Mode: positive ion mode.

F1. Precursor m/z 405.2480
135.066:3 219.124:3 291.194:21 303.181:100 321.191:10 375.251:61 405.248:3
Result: Not annotated. RT 16.1 min.

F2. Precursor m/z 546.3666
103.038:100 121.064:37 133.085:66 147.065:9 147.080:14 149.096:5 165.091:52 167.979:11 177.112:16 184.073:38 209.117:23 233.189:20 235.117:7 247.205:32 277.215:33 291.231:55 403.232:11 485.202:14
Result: By mass alone: 149.096 C10H13O+, 133.085 C6H13O3+, 121.064 C8H9O+, 103.038 C4H7O3+. RT 16.4 min.

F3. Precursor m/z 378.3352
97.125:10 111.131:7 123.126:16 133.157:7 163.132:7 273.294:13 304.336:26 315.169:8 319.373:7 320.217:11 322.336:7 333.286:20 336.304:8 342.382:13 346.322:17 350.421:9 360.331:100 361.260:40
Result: By mass alone: 163.132 C8H19O3+. RT 15.1 min.

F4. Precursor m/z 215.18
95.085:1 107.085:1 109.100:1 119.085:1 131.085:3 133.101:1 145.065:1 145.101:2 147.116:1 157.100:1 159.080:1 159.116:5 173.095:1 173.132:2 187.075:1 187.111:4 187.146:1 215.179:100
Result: By mass alone: 173.132 C13H17+, 159.116 C12H15+, 157.100 C12H13+, 147.116 C11H15+, 145.101 C11H13+, 133.101 C10H13+, 131.085 C10H11+, 119.085 C9H11+, 109.100 C8H13+, 107.085 C8H11+, 95.085 C7H11+. RT 18.7 min.

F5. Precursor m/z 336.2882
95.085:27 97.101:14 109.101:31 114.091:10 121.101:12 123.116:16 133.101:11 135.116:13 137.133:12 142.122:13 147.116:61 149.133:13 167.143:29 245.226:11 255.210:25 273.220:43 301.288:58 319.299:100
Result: By mass alone: 167.143 C11H19O+, 149.133 C11H17+, 147.116 C11H15+, 142.122 C8H16NO+, 137.133 C10H17+, 135.116 C10H15+, 133.101 C10H13+, 123.116 C9H15+, 121.101 C9H13+, 114.091 C6H12NO+, 109.101 C8H13+, 97.101 C7H13+, 95.085 C7H11+. RT 15.0 min.

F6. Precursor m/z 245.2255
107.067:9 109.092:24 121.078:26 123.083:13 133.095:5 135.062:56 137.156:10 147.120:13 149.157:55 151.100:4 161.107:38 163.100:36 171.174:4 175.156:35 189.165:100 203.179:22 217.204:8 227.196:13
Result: Unassigned. RT 17.3 min.

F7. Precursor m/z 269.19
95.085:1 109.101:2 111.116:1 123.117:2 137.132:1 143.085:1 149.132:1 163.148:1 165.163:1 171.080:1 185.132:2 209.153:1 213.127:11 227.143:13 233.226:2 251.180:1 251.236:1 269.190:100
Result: By mass alone: 163.148 C12H19+, 149.132 C11H17+, 143.085 C11H11+, 137.132 C10H17+, 123.117 C9H15+, 111.116 C8H15+, 109.101 C8H13+, 95.085 C7H11+. RT 14.9 min.

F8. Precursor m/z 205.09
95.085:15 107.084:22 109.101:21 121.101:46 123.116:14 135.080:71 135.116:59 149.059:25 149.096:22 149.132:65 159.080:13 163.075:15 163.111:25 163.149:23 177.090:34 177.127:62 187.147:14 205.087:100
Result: By mass alone: 123.116 C9H15+, 109.101 C8H13+, 95.085 C7H11+. RT 17.3 min.

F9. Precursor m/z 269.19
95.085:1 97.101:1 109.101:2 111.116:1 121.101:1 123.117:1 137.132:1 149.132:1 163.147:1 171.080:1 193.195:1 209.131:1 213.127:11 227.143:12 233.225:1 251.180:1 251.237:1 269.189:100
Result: By mass alone: 163.147 C12H19+, 149.132 C11H17+, 137.132 C10H17+, 123.117 C9H15+, 121.101 C9H13+, 111.116 C8H15+, 109.101 C8H13+, 97.101 C7H13+, 95.085 C7H11+. RT 16.9 min.

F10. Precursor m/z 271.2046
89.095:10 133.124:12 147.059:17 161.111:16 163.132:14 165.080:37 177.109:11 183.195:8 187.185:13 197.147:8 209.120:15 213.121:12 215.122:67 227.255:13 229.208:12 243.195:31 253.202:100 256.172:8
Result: By mass alone: 89.095 C5H13O+. RT 13.9 min.

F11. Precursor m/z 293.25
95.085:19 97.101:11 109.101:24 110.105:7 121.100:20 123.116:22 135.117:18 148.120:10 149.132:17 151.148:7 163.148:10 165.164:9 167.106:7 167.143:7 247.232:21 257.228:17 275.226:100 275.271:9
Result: Unknown. RT 17.7 min.

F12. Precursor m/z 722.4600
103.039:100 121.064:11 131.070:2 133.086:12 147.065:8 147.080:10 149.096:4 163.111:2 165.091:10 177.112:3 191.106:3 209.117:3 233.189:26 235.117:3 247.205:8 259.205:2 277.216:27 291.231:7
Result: By mass alone: 147.065 C6H11O4+, 133.086 C6H13O3+, 121.064 C8H9O+, 103.039 C4H7O3+. RT 14.8 min.

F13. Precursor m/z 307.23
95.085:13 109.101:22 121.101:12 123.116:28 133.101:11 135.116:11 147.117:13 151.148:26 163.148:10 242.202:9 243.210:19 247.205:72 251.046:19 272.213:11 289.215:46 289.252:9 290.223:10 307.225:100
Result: By mass alone: 95.085 C7H11+. RT 18.1 min.

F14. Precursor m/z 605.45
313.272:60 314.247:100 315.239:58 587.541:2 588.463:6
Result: Unknown. RT 18.6 min.

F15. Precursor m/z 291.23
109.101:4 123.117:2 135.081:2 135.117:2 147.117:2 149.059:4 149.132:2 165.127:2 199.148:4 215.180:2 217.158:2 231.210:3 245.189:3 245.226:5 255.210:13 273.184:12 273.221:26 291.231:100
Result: By mass alone: 165.127 C11H17O+, 149.132 C11H17+, 147.117 C11H15+, 135.117 C10H15+, 135.081 C9H11O+, 123.117 C9H15+, 109.101 C8H13+. RT 13.7 min.

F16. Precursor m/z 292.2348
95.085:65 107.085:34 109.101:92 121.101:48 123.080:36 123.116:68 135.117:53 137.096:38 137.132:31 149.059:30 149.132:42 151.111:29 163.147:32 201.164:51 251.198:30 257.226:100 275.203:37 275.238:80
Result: By mass alone: 137.132 C10H17+, 123.116 C9H15+, 109.101 C8H13+, 95.085 C7H11+. RT 14.7 min.

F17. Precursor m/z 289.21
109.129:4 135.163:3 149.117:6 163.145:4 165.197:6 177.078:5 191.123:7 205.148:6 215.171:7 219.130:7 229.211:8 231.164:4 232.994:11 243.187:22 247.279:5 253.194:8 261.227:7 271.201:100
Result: By mass alone: 149.117 C7H17O3+. RT 17.9 min.

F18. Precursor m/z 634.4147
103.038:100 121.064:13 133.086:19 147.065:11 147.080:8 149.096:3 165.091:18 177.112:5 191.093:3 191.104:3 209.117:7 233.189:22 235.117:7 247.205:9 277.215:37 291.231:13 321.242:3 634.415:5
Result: By mass alone: 133.086 C6H13O3+, 121.064 C8H9O+, 103.038 C4H7O3+. RT 15.4 min.

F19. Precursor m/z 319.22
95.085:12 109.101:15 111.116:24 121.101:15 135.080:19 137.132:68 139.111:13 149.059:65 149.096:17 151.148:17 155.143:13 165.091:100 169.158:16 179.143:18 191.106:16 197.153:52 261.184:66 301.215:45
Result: By mass alone: 151.148 C11H19+, 137.132 C10H17+, 121.101 C9H13+, 111.116 C8H15+, 109.101 C8H13+, 95.085 C7H11+. RT 14.7 min.

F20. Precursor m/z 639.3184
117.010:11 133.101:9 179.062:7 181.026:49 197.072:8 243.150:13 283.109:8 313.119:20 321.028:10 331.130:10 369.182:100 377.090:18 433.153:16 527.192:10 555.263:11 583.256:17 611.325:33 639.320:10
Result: By mass alone: 133.101 C10H13+. RT 18.4 min.

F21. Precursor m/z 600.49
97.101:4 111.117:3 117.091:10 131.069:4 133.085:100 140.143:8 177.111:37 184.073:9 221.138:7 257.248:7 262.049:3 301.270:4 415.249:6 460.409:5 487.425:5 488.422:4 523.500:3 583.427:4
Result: By mass alone: 140.143 C9H18N+, 133.085 C6H13O3+, 117.091 C6H13O2+. RT 16.4 min.

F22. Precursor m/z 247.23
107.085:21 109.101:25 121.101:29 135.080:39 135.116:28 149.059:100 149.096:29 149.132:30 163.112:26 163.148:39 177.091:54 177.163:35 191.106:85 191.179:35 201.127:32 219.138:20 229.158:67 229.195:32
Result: Unknown. RT 15.4 min.

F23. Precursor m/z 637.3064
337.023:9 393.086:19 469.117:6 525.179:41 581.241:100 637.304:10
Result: No annotation. RT 18.5 min.

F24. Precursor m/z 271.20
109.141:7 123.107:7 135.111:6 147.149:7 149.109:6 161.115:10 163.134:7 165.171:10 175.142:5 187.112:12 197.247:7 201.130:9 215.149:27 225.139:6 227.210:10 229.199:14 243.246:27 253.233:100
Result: By mass alone: 147.149 C7H19N2O+. RT 18.1 min.

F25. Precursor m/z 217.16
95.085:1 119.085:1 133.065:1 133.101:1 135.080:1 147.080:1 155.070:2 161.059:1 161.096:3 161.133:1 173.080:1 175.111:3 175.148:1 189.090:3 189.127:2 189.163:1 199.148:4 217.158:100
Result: By mass alone: 161.133 C12H17+, 135.080 C9H11O+, 133.101 C10H13+, 119.085 C9H11+, 95.085 C7H11+. RT 18.4 min.

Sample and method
Organism or sample type: Homo sapiens
Mass spectrometer: LTQ Orbitrap Velos
Sample metadata: extract: MPLEx chloroform phase (lipids); material: primary human microvascular endothelial cells; method: lipidomics, positive mode, HSS T3 column, LTQ Orbitrap Velos; time: 36 h; treatment: mock infection
Data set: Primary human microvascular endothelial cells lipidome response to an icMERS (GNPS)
